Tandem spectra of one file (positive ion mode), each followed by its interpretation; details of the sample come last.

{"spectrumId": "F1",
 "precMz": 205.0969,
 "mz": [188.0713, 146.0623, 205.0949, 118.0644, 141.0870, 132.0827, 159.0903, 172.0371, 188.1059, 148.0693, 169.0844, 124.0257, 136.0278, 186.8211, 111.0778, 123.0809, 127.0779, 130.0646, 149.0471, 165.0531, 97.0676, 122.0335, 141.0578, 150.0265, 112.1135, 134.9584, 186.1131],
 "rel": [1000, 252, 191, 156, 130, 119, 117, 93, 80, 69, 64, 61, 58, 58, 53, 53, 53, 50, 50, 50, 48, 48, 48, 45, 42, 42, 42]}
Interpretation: Likely 2-(1H-indol-3-ylmethylamino)acetic acid, O=C(O)CNCc1c[nH]c2ccccc12 (C11H12N2O2, [M+H]+). Eluted at 48 s.
Candidates for C11H12N2O2 [M+H]+, with the chance of each: 2-(1H-indol-3-ylmethylamino)acetic acid, O=C(O)CNCc1c[nH]c2ccccc12, p=79%; Tryptophan, NC(Cc1c[nH]c2ccccc12)C(=O)O, p=11%; not listed, p=10%
Peak assignments: m/z 118.0644 C8H8N+ (piece *c1c[nH]c2ccccc12); m/z 123.0809 C8H11O+; m/z 130.0646 C9H8N+ indolylmethyl (quinolinium); m/z 188.0713 C11H10NO2+; m/z 205.0949 C11H13N2O2+ (precursor)

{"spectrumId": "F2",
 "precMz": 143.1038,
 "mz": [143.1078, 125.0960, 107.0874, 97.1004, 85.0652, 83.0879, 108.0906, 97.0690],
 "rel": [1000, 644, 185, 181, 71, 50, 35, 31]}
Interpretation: Small ions: 85.0652 C5H9O+. Formula: undetermined. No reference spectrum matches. Eluted at 55 s.

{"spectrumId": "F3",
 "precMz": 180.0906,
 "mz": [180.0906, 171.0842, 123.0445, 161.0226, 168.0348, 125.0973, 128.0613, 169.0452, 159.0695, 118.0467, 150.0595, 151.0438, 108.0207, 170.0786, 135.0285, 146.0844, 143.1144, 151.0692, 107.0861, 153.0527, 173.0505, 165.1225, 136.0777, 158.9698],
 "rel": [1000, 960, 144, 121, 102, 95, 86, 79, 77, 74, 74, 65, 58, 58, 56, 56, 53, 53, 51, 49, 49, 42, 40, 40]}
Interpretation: Small ions: 123.0445 C7H7O2+, 107.0861 C8H11+. Formula: undetermined. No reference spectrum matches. Eluted at 50 s.

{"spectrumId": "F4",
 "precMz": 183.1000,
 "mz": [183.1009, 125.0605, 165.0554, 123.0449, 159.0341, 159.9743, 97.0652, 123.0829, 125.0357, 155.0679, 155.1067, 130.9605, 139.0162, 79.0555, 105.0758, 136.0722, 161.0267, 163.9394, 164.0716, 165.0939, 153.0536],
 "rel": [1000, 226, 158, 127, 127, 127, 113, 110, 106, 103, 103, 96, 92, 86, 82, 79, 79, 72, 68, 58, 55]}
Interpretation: Neutral losses: C2H4 to 155.0679. Small ions: 155.1067 C9H15O2+, 125.0605 C7H9O2+. Formula: undetermined. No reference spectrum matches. Eluted at 44 s.

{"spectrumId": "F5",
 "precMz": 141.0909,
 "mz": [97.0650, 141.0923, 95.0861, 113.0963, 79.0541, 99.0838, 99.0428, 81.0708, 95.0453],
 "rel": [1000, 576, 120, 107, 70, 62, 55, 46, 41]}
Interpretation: Ion formula C8H13O2+; adduct and structure open. This scan alone may not settle the call. Eluted at 63 s.
Peak assignments: m/z 79.0541 C6H7+; m/z 81.0708 C6H9+; m/z 95.0861 C7H11+; m/z 97.0650 C6H9O+; m/z 113.0963 C7H13O+; m/z 141.0923 C8H13O2+ (precursor)

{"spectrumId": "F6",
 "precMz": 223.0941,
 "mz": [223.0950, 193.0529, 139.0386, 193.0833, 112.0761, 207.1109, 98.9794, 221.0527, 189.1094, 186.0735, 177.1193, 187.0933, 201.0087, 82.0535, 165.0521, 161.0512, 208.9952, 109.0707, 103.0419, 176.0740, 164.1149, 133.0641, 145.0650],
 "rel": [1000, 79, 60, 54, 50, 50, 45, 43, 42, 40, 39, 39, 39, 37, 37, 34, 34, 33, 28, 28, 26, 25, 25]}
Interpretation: Tentative composition C10H16NaO4+. This scan alone may not settle the call. Eluted at 66 s.

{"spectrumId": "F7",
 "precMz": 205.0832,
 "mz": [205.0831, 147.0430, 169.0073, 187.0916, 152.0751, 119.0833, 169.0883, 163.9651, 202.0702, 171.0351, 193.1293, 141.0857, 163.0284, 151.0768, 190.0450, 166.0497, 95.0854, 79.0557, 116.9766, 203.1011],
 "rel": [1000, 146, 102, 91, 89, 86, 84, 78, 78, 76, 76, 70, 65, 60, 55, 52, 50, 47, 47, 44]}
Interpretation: Ion formula C10H14NaO3+; adduct and structure open. This scan alone may not settle the call. Eluted at 72 s.

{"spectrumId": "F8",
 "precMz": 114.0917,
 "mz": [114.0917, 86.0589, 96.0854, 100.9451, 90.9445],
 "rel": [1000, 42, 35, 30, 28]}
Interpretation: Tentative composition C6H12NO+. Eluted at 51 s.

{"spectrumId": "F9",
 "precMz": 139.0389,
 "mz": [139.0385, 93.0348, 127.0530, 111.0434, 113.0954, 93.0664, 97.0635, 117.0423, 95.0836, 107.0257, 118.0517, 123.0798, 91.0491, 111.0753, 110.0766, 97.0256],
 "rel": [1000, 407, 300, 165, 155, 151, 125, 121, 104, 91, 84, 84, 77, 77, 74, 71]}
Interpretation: Ion C7H7O3+, likely [M+H]+ of C7H6O3; structure open. Eluted at 56 s.

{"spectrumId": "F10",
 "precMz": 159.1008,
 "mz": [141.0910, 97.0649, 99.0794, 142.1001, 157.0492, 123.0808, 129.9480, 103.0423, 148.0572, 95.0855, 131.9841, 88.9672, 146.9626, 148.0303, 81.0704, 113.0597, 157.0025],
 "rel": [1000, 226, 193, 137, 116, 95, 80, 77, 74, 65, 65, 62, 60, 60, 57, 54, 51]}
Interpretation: Ion C8H15O3+, likely [M+H]+ of C8H14O3; structure open. This scan alone may not settle the call. Eluted at 55 s.
Peak assignments: m/z 81.0704 C6H9+; m/z 95.0855 C7H11+; m/z 97.0649 C6H9O+; m/z 113.0597 C6H9O2+; m/z 123.0808 C8H11O+; m/z 141.0910 C8H13O2+

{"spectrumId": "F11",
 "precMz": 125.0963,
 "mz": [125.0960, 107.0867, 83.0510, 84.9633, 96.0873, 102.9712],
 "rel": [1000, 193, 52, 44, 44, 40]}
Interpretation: Ion C8H13O+, likely [M+H]+ of C8H12O; structure open. Eluted at 48 s.

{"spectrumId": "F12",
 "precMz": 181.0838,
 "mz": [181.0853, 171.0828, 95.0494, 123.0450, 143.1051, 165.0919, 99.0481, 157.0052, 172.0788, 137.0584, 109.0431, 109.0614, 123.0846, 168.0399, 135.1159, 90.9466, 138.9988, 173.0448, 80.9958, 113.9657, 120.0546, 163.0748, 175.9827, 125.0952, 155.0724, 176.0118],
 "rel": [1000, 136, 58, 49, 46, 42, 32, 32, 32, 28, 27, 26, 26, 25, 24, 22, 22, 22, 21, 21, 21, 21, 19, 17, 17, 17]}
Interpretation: Formula: undetermined. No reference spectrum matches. Eluted at 57 s.

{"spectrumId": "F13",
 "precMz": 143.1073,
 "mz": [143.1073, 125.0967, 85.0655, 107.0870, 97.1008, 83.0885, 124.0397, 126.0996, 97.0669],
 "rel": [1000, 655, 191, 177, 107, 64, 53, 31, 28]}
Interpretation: Ion C8H15O2+, likely [M+H]+ of C8H14O2; structure open. This scan alone may not settle the call. Eluted at 47 s.
Candidates for C8H14O2 [M+H]+, with the chance of each: CCCC1CCCC(=O)O1, p=26%; gamma-Octanolactone, CCCCC1CCC(=O)O1, p=8%; 4-butyloxolan-2-one, CCCCC1COC(=O)C1, p=6%; not listed, p=60%
Peak assignments: m/z 85.0655 C5H9O+; m/z 97.1008 C7H13+; m/z 125.0967 C8H13O+; m/z 143.1073 C8H15O2+ (precursor)

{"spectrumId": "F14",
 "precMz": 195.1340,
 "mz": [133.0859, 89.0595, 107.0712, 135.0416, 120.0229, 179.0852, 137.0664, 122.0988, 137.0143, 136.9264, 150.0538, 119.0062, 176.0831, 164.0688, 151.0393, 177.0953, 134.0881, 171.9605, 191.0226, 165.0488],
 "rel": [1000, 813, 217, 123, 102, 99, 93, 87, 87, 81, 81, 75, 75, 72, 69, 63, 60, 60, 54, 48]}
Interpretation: Small ions: 133.0859 C6H13O3+, 89.0595 C4H9O2+. Formula: undetermined. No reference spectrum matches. Eluted at 33 s.

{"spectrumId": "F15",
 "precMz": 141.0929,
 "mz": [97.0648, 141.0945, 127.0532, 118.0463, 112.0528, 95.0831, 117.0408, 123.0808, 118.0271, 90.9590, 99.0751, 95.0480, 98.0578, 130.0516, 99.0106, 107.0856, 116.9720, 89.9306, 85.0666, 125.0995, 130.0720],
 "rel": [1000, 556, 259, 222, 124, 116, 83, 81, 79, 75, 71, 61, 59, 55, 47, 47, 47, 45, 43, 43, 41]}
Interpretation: Small ions: 123.0808 C8H11O+, 97.0648 C6H9O+. Formula: undetermined. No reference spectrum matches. Eluted at 57 s.

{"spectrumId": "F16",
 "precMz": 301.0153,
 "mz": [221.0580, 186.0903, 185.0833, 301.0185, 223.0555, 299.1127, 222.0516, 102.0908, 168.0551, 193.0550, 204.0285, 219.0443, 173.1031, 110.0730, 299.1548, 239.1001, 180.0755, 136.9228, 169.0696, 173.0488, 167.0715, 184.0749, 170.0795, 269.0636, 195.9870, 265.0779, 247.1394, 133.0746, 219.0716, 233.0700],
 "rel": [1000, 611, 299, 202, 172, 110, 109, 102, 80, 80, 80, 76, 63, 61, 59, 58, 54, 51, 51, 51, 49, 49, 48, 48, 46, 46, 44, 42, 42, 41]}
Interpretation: Neutral losses: SO3 to 221.0580. Ranked ion formulas (unconfirmed): C10H10ClN4O3S+, score 0.10. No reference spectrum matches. Eluted at 42 s.
